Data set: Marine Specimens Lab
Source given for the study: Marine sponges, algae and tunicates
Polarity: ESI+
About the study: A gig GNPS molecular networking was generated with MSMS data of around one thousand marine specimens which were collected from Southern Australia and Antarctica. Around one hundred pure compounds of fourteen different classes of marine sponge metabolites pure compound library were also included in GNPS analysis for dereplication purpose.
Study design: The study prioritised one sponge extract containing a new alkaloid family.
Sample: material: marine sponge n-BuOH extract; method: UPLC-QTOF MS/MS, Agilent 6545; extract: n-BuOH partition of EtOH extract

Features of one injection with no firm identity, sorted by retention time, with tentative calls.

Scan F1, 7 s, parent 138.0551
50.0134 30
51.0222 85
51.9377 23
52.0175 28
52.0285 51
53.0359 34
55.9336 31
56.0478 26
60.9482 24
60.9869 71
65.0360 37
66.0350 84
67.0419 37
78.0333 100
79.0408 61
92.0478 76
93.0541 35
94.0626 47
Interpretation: Precursor loses C2H4O2 to 78.0333. Composition C7H8NO2+; not identified further. This scan alone may not settle the call.

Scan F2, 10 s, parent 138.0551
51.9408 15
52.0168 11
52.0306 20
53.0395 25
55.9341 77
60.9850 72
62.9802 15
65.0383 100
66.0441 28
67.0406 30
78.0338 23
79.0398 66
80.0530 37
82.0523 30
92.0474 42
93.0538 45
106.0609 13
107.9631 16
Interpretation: Precursor loses C2H4O2 to 78.0338. Composition C7H8NO2+; not identified further. This scan alone may not settle the call. Some main peaks are unassigned, so the spectrum may be mixed.

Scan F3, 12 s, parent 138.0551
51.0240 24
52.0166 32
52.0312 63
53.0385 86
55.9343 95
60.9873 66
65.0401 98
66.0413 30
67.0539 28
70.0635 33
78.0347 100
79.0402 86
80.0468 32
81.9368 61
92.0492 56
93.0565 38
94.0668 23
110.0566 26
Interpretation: Precursor loses CO2 to 94.0668, CH2O2 to 92.0492, C2H4O2 to 78.0347. Main product ions: 92.0492 C6H6N+, 78.0347 C5H4N+, 67.0539 C5H7+, 53.0385 C4H5+, 52.0166 C3H2N+, 51.0240 C4H3+. Composition C7H8NO2+; not identified further.

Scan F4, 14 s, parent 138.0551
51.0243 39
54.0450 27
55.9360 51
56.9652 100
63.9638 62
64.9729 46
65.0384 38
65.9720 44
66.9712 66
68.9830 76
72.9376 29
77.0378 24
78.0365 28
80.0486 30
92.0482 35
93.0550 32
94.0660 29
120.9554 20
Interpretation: Precursor loses CO2 to 94.0660. Best ion formula, uncertain: C7H8NO2+. Some main peaks are unassigned, so the spectrum may be mixed.

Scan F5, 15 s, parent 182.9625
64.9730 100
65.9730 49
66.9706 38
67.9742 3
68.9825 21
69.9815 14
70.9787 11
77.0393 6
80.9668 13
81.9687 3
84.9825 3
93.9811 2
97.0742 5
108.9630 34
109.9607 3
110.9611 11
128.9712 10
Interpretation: Likely inorganic or metal-containing ion.

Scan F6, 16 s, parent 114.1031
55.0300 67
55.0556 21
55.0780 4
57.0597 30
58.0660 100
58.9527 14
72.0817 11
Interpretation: Precursor loses C3H9N to 55.0300. Likely formula C5H11N3 ([M+H]+, ion C5H12N3+). This scan alone may not settle the call.

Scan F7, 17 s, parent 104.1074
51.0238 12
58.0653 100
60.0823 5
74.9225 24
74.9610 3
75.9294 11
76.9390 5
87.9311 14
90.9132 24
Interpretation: Precursor loses C2H6O to 58.0653. Composition C5H14NO+; not identified further. This scan alone may not settle the call.

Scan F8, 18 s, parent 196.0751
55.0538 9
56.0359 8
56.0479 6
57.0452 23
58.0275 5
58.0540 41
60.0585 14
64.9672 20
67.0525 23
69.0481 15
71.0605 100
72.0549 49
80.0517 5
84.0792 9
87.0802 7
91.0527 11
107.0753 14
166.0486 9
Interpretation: Small ions: 71.0605 C3H7N2+, 57.0452 C2H5N2+, 55.0538 C4H7+. Ranked ion formulas (unconfirmed): C5H14N3O3S+, score 0.10.
